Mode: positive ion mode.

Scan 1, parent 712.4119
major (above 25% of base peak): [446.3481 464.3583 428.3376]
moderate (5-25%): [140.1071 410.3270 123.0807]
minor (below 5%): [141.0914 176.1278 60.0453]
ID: Ion formula probably C33H62NO15+. This scan alone may not settle the call. Retention 5.7 min.
Fragment ions: 464.3583: C24H50NO7+ | 446.3481: C24H48NO6+ | 428.3376: C24H46NO5+ | 410.3270: C24H44NO4+ | 176.1278: C8H18NO3+ | 141.0914: C8H13O2+ | 123.0807: C8H11O+

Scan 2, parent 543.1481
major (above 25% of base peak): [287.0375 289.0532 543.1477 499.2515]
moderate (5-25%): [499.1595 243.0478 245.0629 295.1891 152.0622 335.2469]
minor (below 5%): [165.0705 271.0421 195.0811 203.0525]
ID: Ion formula probably C25H28NaO12+. This scan alone may not settle the call. Retention 5.7 min.
Fragment ions: 543.1477: C25H28NaO12+ (precursor) | 499.1595: C24H28NaO10+ (loss of CO2) | 289.0532: C9H14NaO9+ | 287.0375: C9H12NaO9+ | 271.0421: C9H12NaO8+ | 245.0629: C8H14NaO7+ | 243.0478: C8H12NaO7+ | 203.0525: C6H12NaO6+ | 195.0811: C14H11O+ | 165.0705: C13H9+

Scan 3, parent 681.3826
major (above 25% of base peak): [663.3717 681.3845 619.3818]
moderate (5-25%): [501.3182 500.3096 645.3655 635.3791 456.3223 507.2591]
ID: Ion formula probably C34H58NaO12+. Retention 5.7 min.
Fragment ions: 681.3845: C34H58NaO12+ (precursor) | 663.3717: C34H56NaO11+ (loss of H2O) | 635.3791: C33H56NaO10+ (loss of CH2O2) | 619.3818: C33H56NaO9+ (loss of CH2O3) | 507.2591: C25H40NaO9+ | 501.3182: C28H46NaO6+

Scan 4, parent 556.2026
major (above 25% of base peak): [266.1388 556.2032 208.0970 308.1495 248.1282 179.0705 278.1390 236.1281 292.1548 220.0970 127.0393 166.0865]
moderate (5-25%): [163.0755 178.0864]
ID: The ion is C25H34NO13+. This scan alone may not settle the call. Retention 5.8 min.
Fragment ions: 556.2032: C25H34NO13+ (precursor) | 308.1495: C16H22NO5+ | 292.1548: C16H22NO4+ | 278.1390: C15H20NO4+ | 266.1388: C14H20NO4+ | 248.1282: C14H18NO3+ | 236.1281: C13H18NO3+ | 220.0970: C12H14NO3+ | 208.0970: C11H14NO3+ | 179.0705: C10H11O3+ | 178.0864: C10H12NO2+ | 166.0865: C9H12NO2+ | 163.0755: C10H11O2+ | 127.0393: C6H7O3+

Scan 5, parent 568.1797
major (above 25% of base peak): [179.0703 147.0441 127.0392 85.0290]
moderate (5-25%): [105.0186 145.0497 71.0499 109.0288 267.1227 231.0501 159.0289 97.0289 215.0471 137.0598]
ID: Tentative formulas, best first: C22H35NO14P+, score 0.29. Fragments with one fitting formula: 127.0392 C6H7O3+, 109.0288 C6H5O2+, 105.0186 C3H5O4+, 97.0289 C5H5O2+, 85.0290 C4H5O2+, 71.0499 C4H7O+. Retention 5.8 min.

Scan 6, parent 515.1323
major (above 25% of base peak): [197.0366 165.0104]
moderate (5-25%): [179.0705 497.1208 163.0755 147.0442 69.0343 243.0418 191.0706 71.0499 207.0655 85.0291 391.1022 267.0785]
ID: Tentative formulas, best first: C22H28O12P+, score 0.64. If right, neutral C22H27O12P, [M+H]+. Assuming C22H28O12P+: main product ions: 497.1208 C22H26O11P+, 267.0785 C13H16O4P+, 243.0418 C10H12O5P+, 207.0655 C11H11O4+, 197.0366 C9H10O3P+, 191.0706 C11H11O3+, 179.0705 C10H11O3+, 163.0755 C10H11O2+, 147.0442 C9H7O2+, 85.0291 C4H5O2+, 71.0499 C4H7O+, 69.0343 C4H5O+. Neutral losses: H2O to 497.1208. Retention 5.8 min.

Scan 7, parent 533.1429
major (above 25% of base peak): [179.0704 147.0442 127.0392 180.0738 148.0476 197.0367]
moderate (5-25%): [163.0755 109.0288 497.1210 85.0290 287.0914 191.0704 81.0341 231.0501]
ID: Neutral losses: 2 H2O to 497.1210. Fragments with one fitting formula: 127.0392 C6H7O3+, 109.0288 C6H5O2+, 85.0290 C4H5O2+, 81.0341 C5H5O+. Retention 5.8 min.

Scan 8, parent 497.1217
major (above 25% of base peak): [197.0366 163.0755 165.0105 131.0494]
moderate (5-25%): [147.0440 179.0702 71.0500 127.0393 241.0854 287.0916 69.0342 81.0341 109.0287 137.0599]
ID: Ion formula probably C23H26ClO10+. Retention 5.8 min.
Fragment ions: 287.0916: C16H15O5+ | 197.0366: C10H10ClO2+ | 179.0702: C10H11O3+ | 165.0105: C9H6ClO+ | 163.0755: C10H11O2+ | 147.0440: C9H7O2+ | 137.0599: C8H9O2+ | 131.0494: C9H7O+ | 127.0393: C6H7O3+ | 109.0287: C6H5O2+ | 81.0341: C5H5O+ | 71.0500: C4H7O+ | 69.0342: C4H5O+

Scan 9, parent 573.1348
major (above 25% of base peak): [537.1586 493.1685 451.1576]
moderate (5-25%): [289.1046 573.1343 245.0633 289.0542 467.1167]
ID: Neutral losses: HCl to 537.1586, HPO3 to 493.1685. Retention 5.8 min.

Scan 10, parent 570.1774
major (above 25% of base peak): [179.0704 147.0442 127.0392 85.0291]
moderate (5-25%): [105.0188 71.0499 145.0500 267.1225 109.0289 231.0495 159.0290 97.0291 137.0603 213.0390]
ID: Tentative formulas, best first: C32H28NO9+, score 0.20. Fragments with one fitting formula: 127.0392 C6H7O3+, 109.0289 C6H5O2+, 105.0188 C3H5O4+, 97.0291 C5H5O2+, 85.0291 C4H5O2+, 71.0499 C4H7O+. Retention 5.9 min.

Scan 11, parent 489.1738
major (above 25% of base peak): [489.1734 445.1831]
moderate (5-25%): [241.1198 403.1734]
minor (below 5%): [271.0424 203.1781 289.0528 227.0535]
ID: C23H30NaO10+; most likely C23H30O10 as [M+Na]+. No structure assigned. Retention 5.9 min.
Fragment ions: 489.1734: C23H30NaO10+ (precursor) | 445.1831: C22H30NaO8+ (loss of CO2) | 403.1734: C20H28NaO7+ (loss of C3H2O3) | 289.0528: C9H14NaO9+ | 271.0424: C9H12NaO8+ | 241.1198: C14H18NaO2+ | 227.0535: C8H12NaO6+

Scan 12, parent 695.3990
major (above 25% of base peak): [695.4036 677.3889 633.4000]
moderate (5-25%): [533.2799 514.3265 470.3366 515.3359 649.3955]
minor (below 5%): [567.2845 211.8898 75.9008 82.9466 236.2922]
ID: Tentative formulas, best first: C38H55N4O8+, score 0.12. Neutral losses: H2O to 677.3889. Retention 5.9 min.

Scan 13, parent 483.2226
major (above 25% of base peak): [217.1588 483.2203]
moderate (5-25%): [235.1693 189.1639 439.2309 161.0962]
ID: Tentative formulas, best first: C22H36NaO10+, score 0.16. Retention 6.0 min.

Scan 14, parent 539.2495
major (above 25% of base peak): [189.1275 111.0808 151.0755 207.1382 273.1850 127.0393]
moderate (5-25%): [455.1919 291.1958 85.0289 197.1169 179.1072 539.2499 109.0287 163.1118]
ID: Tentative formulas, best first: C27H39O11+, score 0.89. If right, neutral C27H38O11, [M+H]+. Assuming C27H39O11+: fragments: 455.1919 C22H31O10+, 291.1958 C18H27O3+, 273.1850 C18H25O2+, 207.1382 C13H19O2+, 197.1169 C11H17O3+, 189.1275 C13H17O+, 179.1072 C11H15O2+, 163.1118 C11H15O+, 151.0755 C9H11O2+, 127.0393 C6H7O3+, 111.0808 C7H11O+, 109.0287 C6H5O2+, 85.0289 C4H5O2+. Retention 6.1 min.

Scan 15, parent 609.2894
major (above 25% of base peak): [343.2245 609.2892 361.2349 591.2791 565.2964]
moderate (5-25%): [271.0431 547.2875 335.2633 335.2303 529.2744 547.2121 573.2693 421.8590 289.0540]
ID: C29H46NaO12+; most likely C29H46O12 as [M+Na]+. No structure assigned. This scan alone may not settle the call. Retention 6.2 min.
Fragment ions: 609.2892: C29H46NaO12+ (precursor) | 591.2791: C29H44NaO11+ (loss of H2O) | 565.2964: C28H46NaO10+ (loss of CO2) | 547.2875: C28H44NaO9+ (loss of CH2O3) | 361.2349: C20H34NaO4+ | 343.2245: C20H32NaO3+ | 289.0540: C9H14NaO9+ | 271.0431: C9H12NaO8+

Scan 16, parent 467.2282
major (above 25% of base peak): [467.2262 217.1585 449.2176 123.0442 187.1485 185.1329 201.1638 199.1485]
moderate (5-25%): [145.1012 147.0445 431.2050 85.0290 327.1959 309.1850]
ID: Ion formula probably C24H35O9+. Retention 6.2 min.
Fragment ions: 467.2262: C24H35O9+ (precursor) | 449.2176: C24H33O8+ (loss of H2O) | 431.2050: C24H31O7+ (loss of 2 H2O) | 327.1959: C21H27O3+ | 309.1850: C21H25O2+ | 217.1585: C15H21O+ | 201.1638: C15H21+ | 199.1485: C15H19+ | 187.1485: C14H19+ | 185.1329: C14H17+ | 147.0445: C9H7O2+ | 145.1012: C11H13+ | 123.0442: C7H7O2+ | 85.0290: C4H5O2+

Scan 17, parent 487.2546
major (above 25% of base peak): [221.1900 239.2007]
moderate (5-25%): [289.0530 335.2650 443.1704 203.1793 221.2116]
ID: Ion formula probably C24H39O10+. This ion alone may not settle the call. Retention 6.4 min.
Fragment ions: 239.2007: C15H27O2+ | 221.1900: C15H25O+ | 203.1793: C15H23+

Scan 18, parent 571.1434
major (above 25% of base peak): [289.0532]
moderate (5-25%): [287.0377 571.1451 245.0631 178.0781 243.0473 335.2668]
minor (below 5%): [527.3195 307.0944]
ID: Ion formula probably C26H28NaO13+. This scan alone may not settle the call. Retention 6.4 min.
Fragment ions: 571.1451: C26H28NaO13+ (precursor) | 307.0944: C17H16NaO4+ | 289.0532: C9H14NaO9+ | 287.0377: C9H12NaO9+ | 245.0631: C8H14NaO7+ | 243.0473: C8H12NaO7+

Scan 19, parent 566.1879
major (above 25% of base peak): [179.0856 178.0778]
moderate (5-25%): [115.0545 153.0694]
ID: Ion formula probably C26H32NO13+. This ion alone may not settle the call. Retention 6.4 min.
Fragment ions: 179.0856: C14H11+ | 178.0778: C14H10+• | 153.0694: C12H9+ | 115.0545: C9H7+

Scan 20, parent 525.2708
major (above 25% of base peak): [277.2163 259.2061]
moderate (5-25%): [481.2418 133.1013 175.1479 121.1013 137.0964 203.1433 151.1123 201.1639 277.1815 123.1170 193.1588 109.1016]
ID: Tentative formulas, best first: C27H41O10+, score 0.49. Fragments with one fitting formula: 151.1123 C10H15O+, 137.0964 C9H13O+, 133.1013 C10H13+, 123.1170 C9H15+, 121.1013 C9H13+, 109.1016 C8H13+. Retention 6.4 min.

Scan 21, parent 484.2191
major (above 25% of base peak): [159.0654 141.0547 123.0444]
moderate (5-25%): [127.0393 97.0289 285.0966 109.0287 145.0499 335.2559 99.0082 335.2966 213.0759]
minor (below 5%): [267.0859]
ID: Ion formula probably C23H34NO10+. Retention 6.5 min.
Fragment ions: 285.0966: C13H17O7+ | 267.0859: C13H15O6+ | 213.0759: C10H13O5+ | 159.0654: C7H11O4+ | 145.0499: C6H9O4+ | 141.0547: C7H9O3+ | 127.0393: C6H7O3+ | 123.0444: C7H7O2+ | 109.0287: C6H5O2+ | 99.0082: C4H3O3+ | 97.0289: C5H5O2+

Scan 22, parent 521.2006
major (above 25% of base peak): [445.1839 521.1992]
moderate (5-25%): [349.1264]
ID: Ion formula probably C24H34NaO11+. Retention 6.5 min.
Fragment ions: 521.1992: C24H34NaO11+ (precursor) | 445.1839: C22H30NaO8+ (loss of C2H4O3) | 349.1264: C16H22NaO7+

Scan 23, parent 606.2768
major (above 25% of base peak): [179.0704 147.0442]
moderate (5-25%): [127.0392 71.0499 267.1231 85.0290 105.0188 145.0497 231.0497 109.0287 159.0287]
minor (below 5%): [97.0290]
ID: Tentative formulas, best first: C27H44NO14+, score 0.68. If right, neutral C27H40O14, [M+NH4]+. Assuming C27H44NO14+: fragment formulas: 267.1231 C14H19O5+, 231.0497 C9H11O7+, 179.0704 C10H11O3+, 159.0287 C6H7O5+, 147.0442 C9H7O2+, 145.0497 C6H9O4+, 127.0392 C6H7O3+, 109.0287 C6H5O2+, 105.0188 C3H5O4+, 97.0290 C5H5O2+, 85.0290 C4H5O2+, 71.0499 C4H7O+. Retention 6.6 min.

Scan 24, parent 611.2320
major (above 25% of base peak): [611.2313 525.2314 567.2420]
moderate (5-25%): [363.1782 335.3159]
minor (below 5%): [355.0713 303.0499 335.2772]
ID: Neutral losses: CO2 to 567.2420, C3H2O3 to 525.2314. Retention 6.6 min.

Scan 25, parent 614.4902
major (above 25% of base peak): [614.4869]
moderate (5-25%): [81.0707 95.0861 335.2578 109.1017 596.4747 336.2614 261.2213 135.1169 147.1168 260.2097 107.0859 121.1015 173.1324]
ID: Fragments with one fitting formula: 173.1324 C13H17+, 147.1168 C11H15+, 135.1169 C10H15+, 121.1015 C9H13+, 109.1017 C8H13+, 107.0859 C8H11+, 95.0861 C7H11+, 81.0707 C6H9+. Retention 7.3 min.

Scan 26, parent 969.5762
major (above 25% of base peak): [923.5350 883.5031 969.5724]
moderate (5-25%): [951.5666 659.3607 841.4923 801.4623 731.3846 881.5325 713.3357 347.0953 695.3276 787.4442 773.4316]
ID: Neutral losses: H2O to 951.5666, C2H6O to 923.5350. Retention 8.3 min.

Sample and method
Organism or sample type: Coreopsis lanceolata
Instrument: Orbitrap Fusion
Study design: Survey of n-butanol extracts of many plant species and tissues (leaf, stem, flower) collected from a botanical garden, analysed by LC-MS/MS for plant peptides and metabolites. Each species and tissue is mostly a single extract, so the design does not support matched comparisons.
Material: leaf
Setting: botanical garden, adult live plants
Study: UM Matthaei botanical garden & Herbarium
